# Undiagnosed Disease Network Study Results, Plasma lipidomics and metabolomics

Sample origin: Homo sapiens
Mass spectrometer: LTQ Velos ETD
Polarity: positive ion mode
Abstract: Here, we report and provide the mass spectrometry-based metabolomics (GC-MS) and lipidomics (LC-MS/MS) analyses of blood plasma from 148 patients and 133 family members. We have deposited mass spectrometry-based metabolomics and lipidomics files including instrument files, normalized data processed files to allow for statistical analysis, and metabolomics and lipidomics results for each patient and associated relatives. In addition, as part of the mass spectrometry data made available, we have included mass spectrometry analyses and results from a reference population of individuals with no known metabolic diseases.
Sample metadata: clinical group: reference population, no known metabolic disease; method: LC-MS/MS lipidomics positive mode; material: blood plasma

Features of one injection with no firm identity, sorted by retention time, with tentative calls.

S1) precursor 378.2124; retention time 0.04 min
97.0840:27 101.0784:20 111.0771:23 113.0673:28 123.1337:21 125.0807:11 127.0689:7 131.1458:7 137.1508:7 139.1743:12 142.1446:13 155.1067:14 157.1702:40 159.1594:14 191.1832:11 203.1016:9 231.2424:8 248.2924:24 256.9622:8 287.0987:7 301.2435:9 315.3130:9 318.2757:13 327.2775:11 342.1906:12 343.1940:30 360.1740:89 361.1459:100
Losses from the precursor: 2 H2O to 342.1906. Fragments with one fitting formula: 157.1702 C9H21N2+, 155.1067 C9H15O2+. No confident formula. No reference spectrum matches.

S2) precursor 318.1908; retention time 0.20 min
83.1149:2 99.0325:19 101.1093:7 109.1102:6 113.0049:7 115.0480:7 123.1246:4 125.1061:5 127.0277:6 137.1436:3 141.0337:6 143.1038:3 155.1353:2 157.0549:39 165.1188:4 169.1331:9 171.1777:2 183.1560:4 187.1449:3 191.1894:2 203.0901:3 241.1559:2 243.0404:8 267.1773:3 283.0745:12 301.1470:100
Ion formula probably C15H28NO6+. This scan alone may not settle the call. Much of the strong signal is not assigned to this ion.

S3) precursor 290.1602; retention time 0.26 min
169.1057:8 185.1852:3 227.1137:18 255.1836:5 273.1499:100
Composition C13H24NO6+; not identified further. This scan alone may not settle the call. Much of the strong signal is not assigned to this ion.
